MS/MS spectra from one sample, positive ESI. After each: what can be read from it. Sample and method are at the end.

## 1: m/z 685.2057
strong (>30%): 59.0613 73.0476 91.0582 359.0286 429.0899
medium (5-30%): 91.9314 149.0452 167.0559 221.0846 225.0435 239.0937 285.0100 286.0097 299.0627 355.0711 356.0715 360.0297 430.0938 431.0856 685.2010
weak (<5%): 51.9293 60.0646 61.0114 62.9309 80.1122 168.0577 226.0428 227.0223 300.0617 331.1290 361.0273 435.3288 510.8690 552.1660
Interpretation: Likely siloxane background ion. Elutes at 528 s.

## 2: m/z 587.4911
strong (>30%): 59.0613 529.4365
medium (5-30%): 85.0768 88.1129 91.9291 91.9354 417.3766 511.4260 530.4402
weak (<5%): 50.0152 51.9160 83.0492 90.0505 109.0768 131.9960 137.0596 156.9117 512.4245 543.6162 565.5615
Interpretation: Small ions: 88.1129 C5H14N+, 85.0768 C4H9N2+, 59.0613 C2H7N2+. Elutes at 517 s.

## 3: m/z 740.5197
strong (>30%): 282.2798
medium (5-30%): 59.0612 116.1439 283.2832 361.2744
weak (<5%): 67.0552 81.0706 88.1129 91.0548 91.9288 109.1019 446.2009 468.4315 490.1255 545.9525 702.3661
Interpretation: Tentatively CCC=CCC=CCC=CCC=CCCCCCCC(=O)OCC(O)COP(=O)(O)OCCNC(=O)CCCCCCCCCCCCCCC or a related isomer (C41H74NO8P, [M+H]+). Elutes at 526 s.
Structure candidates for C41H74NO8P [M+H]+, most likely first: CCC=CCC=CCC=CCC=CCCCCCCC(=O)OCC(O)COP(=O)(O)OCCNC(=O)CCCCCCCCCCCCCCC, p=0.55 | not listed, p=0.45
Peaks: 361.2744 C23H37O3+ | 282.2798 C18H36NO+ | 116.1439 C7H18N+ | 81.0706 C6H9+

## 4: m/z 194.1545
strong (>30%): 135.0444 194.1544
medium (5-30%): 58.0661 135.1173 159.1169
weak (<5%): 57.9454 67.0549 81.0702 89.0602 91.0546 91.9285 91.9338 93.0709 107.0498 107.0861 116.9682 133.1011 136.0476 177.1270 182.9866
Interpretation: C12H20NO+; most likely C12H19NO as [M+H]+. No structure assigned. Elutes at 523 s.

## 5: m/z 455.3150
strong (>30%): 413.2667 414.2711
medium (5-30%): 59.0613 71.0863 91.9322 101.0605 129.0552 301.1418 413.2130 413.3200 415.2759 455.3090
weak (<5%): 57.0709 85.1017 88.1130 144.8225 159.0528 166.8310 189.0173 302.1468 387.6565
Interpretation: Tentative composition C27H44NaO4+. Elutes at 530 s.
Structure candidates for C27H44O4 [M+Na]+, most likely first: 1-O-hexadecyl 2-O-propan-2-yl benzene-1,2-dicarboxylate, CCCCCCCCCCCCCCCCOC(=O)c1ccccc1C(=O)OC(C)C, p=0.29 | not listed, p=0.71
Peaks: 413.2667 C24H38NaO4+ | 301.1418 C16H22NaO4+ | 129.0552 C6H9O3+ | 101.0605 C5H9O2+ | 71.0863 C5H11+

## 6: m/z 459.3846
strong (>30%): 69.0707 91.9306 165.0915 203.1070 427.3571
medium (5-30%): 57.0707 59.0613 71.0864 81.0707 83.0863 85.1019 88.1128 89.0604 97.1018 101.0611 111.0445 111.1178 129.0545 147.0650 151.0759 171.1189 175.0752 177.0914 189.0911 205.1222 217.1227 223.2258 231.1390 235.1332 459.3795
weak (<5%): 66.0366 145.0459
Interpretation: The ion is C30H51O3+. A better scan would help confirm this. Elutes at 534 s.
Peaks: 427.3571 C29H47O2+ | 235.1332 C14H19O3+ | 231.1390 C15H19O2+ | 217.1227 C14H17O2+ | 205.1222 C13H17O2+ | 203.1070 C13H15O2+ | 189.0911 C12H13O2+ | 177.0914 C11H13O2+ | 175.0752 C11H11O2+ | 171.1189 C13H15+ | 165.0915 C10H13O2+ | 151.0759 C9H11O2+ | 129.0545 C6H9O3+ | 111.1178 C8H15+ | 111.0445 C6H7O2+ | 101.0611 C5H9O2+ | 97.1018 C7H13+ | 85.1019 C6H13+ | 83.0863 C6H11+ | 81.0707 C6H9+ | 71.0864 C5H11+ | 69.0707 C5H9+ | 57.0707 C4H9+

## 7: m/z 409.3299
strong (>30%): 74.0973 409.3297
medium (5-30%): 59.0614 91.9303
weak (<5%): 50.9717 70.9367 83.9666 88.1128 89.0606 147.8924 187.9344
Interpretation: Formula candidates: C21H41N6O2+ 0.11. Small ions: 89.0606 C4H9O2+, 88.1128 C5H14N+, 74.0973 C4H12N+, 59.0614 C2H7N2+. Elutes at 515 s.

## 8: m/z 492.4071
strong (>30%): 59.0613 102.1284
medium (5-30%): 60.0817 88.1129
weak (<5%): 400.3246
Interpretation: Tentative composition C30H54NO4+. Elutes at 525 s.
Peaks: 102.1284 C6H16N+ | 88.1129 C5H14N+ | 60.0817 C3H10N+

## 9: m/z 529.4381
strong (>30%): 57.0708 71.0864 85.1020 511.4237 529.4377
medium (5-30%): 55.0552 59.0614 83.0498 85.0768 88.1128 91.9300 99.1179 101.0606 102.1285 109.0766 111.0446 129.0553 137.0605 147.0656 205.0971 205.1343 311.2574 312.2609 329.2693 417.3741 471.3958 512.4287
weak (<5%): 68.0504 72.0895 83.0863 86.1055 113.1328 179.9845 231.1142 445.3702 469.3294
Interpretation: Small ions: 113.1328 C8H17+, 109.0766 C6H9N2+, 102.1285 C6H16N+, 99.1179 C7H15+, 88.1128 C5H14N+, 85.1020 C6H13+, 85.0768 C4H9N2+, 83.0863 C6H11+, 71.0864 C5H11+, 68.0504 C4H6N+, 59.0614 C2H7N2+, 57.0708 C4H9+, 55.0552 C4H7+. Elutes at 517 s.

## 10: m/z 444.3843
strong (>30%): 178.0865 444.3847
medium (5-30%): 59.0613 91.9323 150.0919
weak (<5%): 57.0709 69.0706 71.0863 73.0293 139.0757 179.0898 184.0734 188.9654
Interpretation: Formula candidates: C29H50NO2+ 0.82. If right, neutral C29H49NO2, [M+H]+. If C29H50NO2+: assigned ions: 178.0865 C10H12NO2+, 150.0919 C9H12NO+. Elutes at 518 s.

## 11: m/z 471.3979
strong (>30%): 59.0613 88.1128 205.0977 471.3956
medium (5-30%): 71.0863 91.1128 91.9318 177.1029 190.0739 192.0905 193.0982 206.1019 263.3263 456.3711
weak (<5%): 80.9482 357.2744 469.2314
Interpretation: Small ions: 88.1128 C5H14N+, 71.0863 C5H11+, 59.0613 C2H7N2+. Elutes at 531 s.

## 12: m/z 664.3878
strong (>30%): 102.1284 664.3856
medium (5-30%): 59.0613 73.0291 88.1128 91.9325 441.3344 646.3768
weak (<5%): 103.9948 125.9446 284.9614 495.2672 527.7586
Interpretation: Small ions: 102.1284 C6H16N+, 88.1128 C5H14N+, 73.0291 C3H5O2+, 59.0613 C2H7N2+. Elutes at 518 s.

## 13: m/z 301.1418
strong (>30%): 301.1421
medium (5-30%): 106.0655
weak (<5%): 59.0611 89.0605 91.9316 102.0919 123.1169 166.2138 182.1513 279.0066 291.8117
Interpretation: Small ions: 106.0655 C7H8N+, 89.0605 C4H9O2+, 59.0611 C2H7N2+. Possible markers: 89.0605 (polyethylene glycol unit). Elutes at 521 s.

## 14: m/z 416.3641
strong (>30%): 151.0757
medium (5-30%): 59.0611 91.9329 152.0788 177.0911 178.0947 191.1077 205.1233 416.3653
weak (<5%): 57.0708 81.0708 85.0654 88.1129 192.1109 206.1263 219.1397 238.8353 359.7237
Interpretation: Formula candidates: C26H46N3O+ 0.53. If right, neutral C26H45N3O, [M+H]+. Small ions: 59.0611 C2H7N2+. Elutes at 530 s.

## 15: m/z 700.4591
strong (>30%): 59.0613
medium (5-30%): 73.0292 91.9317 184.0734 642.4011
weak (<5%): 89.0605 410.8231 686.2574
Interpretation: Small ions: 73.0292 C3H5O2+, 59.0613 C2H7N2+. Elutes at 524 s.

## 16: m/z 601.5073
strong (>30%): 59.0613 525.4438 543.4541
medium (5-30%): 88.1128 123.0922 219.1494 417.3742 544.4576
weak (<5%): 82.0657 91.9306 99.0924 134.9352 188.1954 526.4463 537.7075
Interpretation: Small ions: 123.0922 C7H11N2+, 88.1128 C5H14N+, 59.0613 C2H7N2+. Elutes at 534 s.

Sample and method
Source: Homo sapiens
MS platform: Q-Exactive
Preparation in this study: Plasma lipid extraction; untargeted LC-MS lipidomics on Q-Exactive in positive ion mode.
Clinical group: normal control
Material: plasma
Method: positive mode LC-MS, Q-Exactive
Data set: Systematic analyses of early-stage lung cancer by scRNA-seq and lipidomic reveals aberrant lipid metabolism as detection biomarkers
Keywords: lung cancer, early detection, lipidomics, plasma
